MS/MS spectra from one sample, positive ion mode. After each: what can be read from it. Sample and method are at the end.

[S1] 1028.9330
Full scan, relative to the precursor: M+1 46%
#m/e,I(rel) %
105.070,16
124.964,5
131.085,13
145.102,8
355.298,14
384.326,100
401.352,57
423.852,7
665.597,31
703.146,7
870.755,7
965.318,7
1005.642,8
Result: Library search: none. No confident formula. Low-mass fragments fit 145.102 C11H13+, 131.085 C10H11+, 105.070 C8H9+. RT 977 s.

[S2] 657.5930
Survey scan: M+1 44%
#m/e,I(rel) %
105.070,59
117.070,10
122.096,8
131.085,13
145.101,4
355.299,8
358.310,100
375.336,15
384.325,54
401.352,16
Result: Tentative composition C42H77N2O3+. (p = 0.65). RT 976 s.
Annotated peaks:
105.070 C8H9+
117.070 C9H9+
122.096 C8H12N+
131.085 C10H11+
145.101 C11H13+
355.299 C25H39O+
358.310 C24H40NO+
375.336 C24H43N2O+
384.325 C26H42NO+
401.352 C26H45N2O+

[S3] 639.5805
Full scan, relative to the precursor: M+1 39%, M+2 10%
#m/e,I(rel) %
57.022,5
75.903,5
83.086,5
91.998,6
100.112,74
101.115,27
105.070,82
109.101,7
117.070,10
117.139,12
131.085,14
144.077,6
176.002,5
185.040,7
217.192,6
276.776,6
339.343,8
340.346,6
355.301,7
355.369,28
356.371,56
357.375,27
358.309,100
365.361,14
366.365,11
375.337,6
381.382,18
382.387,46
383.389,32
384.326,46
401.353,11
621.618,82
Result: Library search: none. No confident formula. Low-mass fragments fit 131.085 C10H11+, 117.139 C6H17N2+, 117.070 C9H9+, 109.101 C8H13+, 105.070 C8H9+, 100.112 C6H14N+, 83.086 C6H11+. RT 976 s.

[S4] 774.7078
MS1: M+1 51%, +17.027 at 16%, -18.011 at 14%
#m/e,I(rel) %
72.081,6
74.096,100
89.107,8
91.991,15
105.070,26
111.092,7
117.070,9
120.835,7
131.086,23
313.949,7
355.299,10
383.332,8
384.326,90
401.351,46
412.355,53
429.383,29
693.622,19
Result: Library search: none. No confident formula. Low-mass fragments fit 131.086 C10H11+, 117.070 C9H9+, 111.092 C6H11N2+, 105.070 C8H9+, 89.107 C4H13N2+, 74.096 C4H12N+, 72.081 C4H10N+. RT 981 s.

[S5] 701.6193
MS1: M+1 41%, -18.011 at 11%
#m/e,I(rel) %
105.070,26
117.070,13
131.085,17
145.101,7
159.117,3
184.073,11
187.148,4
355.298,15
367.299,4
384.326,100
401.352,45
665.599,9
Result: Tentatively CCCCCCC(O)CCCCCCCCCCC(=O)NCc1cccc(CNC(=O)CCCCCCCCCCC(O)CCCCCC)c1 or a related isomer (C44H80N2O4, [M+H]+). (p = 0.53). RT 977 s.
Annotated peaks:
105.070 C8H9+
117.070 C9H9+
131.085 C10H11+
145.101 C11H13+
184.073 C9H12O4+•
355.298 C25H39O+
367.299 C26H39O+
384.326 C26H42NO+
401.352 C26H45N2O+
665.599 C44H77N2O2+ loss of 2 H2O
Structure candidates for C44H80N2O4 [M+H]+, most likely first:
CCCCCCC(O)CCCCCCCCCCC(=O)NCc1cccc(CNC(=O)CCCCCCCCCCC(O)CCCCCC)c1: 0.53
other: 0.47

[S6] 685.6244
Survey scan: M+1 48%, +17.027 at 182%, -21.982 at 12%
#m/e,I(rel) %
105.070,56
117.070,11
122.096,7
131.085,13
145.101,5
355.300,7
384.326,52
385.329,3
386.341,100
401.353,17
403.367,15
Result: Tentative composition C44H81N2O3+. (p = 0.67). RT 981 s.
Annotated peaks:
105.070 C8H9+
117.070 C9H9+
122.096 C8H12N+
131.085 C10H11+
145.101 C11H13+
355.300 C25H39O+
384.326 C26H42NO+
386.341 C26H44NO+
401.353 C26H45N2O+
403.367 C26H47N2O+
Structure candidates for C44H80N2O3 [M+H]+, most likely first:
CCCCCCCCCCCCCCCCCC(=O)NCc1cccc(CNC(=O)CCCCCCCCCCC(O)CCCCCC)c1: 0.15
CCCCCCCCCCCCCCCCCC(=O)NCc1ccc(CNC(=O)CCCCCCCCCCC(O)CCCCCC)cc1 (in silico): 0.04
other: 0.81

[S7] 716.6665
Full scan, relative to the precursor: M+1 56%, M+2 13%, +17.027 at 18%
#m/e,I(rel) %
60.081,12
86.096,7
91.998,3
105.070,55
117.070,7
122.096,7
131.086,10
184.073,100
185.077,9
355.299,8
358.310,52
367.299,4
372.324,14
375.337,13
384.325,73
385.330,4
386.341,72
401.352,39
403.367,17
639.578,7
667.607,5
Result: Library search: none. Formula candidates: C43H91NO4P+ (91% of fragment height). Low-mass fragments fit 131.086 C10H11+, 122.096 C8H12N+, 117.070 C9H9+, 105.070 C8H9+, 86.096 C5H12N+, 60.081 C3H10N+. RT 982 s.

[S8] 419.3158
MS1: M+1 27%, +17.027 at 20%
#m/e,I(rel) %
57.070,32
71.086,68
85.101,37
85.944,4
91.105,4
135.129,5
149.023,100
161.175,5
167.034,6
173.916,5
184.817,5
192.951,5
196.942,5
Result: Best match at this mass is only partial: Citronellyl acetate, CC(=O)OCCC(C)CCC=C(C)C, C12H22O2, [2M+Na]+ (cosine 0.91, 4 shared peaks). Formula candidates: C26H43O4+ (65% of fragment height). If C26H43O4+: peaks explained: 167.034 C8H7O4+, 149.023 C8H5O3+, 85.101 C6H13+, 71.086 C5H11+, 57.070 C4H9+. RT 982 s.

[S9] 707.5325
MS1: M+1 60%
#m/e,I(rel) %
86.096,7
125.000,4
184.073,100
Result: Tentatively the lipid PC 29:1 (C37H72NO8P, [M+NH4]+). A better scan would help confirm this. (p = 0.67). RT 982 s.
Annotated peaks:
86.096 C5H12N+
184.073 C5H15NO4P+

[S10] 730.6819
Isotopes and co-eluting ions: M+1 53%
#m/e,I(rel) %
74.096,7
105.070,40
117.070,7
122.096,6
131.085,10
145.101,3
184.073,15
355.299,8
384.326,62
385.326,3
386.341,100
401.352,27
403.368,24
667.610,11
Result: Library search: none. Formula candidates: C44H93NO4P+ (92% of fragment height); C46H88N3O3+ (91% of fragment height). Low-mass fragments fit 131.085 C10H11+, 122.096 C8H12N+, 117.070 C9H9+, 105.070 C8H9+, 74.096 C4H12N+. RT 978 s.

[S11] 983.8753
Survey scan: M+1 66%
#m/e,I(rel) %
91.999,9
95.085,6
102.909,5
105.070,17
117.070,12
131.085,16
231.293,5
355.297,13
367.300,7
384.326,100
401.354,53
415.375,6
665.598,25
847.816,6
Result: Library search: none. No confident formula. Low-mass fragments fit 131.085 C10H11+, 117.070 C9H9+, 105.070 C8H9+, 95.085 C7H11+. RT 980 s.

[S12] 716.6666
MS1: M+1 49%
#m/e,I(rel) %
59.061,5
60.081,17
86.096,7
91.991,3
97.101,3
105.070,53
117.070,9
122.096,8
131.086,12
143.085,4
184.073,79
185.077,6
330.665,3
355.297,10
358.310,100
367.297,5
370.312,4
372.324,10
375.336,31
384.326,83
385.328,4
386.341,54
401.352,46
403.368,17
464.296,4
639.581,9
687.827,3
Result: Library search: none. Formula candidates: C43H91NO4P+ (93% of fragment height). Low-mass fragments fit 131.086 C10H11+, 122.096 C8H12N+, 117.070 C9H9+, 105.070 C8H9+, 86.096 C5H12N+, 60.081 C3H10N+. RT 975 s.

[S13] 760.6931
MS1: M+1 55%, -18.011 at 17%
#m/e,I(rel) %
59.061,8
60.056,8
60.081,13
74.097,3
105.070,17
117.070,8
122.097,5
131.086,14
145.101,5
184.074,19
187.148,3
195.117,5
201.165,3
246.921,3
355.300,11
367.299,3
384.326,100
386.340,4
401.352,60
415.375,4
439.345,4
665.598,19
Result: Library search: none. No confident formula. Low-mass fragments fit 145.101 C11H13+, 131.086 C10H11+, 117.070 C9H9+, 105.070 C8H9+, 60.081 C3H10N+, 59.061 C2H7N2+. RT 978 s.

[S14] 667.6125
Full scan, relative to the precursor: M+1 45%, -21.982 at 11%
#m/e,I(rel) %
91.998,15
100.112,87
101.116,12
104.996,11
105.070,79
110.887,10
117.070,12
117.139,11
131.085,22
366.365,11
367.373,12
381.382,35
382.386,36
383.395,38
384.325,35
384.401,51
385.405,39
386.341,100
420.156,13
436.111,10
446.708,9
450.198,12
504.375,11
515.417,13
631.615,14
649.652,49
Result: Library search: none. Formula candidates: C44H79N2O2+ (53% of fragment height). If C44H79N2O2+: assigned ions: 386.341 C26H44NO+, 385.405 C25H53O2+, 384.325 C26H42NO+, 381.382 C24H49N2O+, 131.085 C10H11+, 117.139 C6H17N2+, 117.070 C9H9+, 105.070 C8H9+, 100.112 C6H14N+. RT 982 s.

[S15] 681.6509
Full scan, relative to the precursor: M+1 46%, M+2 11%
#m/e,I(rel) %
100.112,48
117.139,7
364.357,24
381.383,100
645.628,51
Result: Tentatively CCCCCCC(O)CCCCCCCCCCC(=O)NCCCCCCNC(=O)CCCCCCCCCCC(O)CCCCCC or a related isomer (C42H84N2O4, [M+H]+). (p = 0.51). RT 979 s.
Annotated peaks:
100.112 C6H14N+
117.139 C6H17N2+
364.357 C24H46NO+
381.383 C24H49N2O+
645.628 C42H81N2O2+ loss of 2 H2O
Structure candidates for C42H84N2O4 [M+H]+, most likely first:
CCCCCCC(O)CCCCCCCCCCC(=O)NCCCCCCNC(=O)CCCCCCCCCCC(O)CCCCCC: 0.51
other: 0.49

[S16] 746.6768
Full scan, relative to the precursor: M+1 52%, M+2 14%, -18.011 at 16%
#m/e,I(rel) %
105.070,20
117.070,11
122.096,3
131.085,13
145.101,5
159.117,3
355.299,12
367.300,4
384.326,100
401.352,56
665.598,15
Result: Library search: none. Formula candidates: C46H88N3O4+ (100% of fragment height). Low-mass fragments fit 145.101 C11H13+, 131.085 C10H11+, 117.070 C9H9+, 105.070 C8H9+. RT 978 s.

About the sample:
Sample origin: Homo sapiens
Instrument: Thermo Q Exactive Orbitrap
Method: reversed phase C30, positive mode
Strain: A549
Material: lung cancer cells
Time: 24 hours
Genotype: wild type
Sample: treatment: 10pc FBS and [U-13C6] glucose
Study: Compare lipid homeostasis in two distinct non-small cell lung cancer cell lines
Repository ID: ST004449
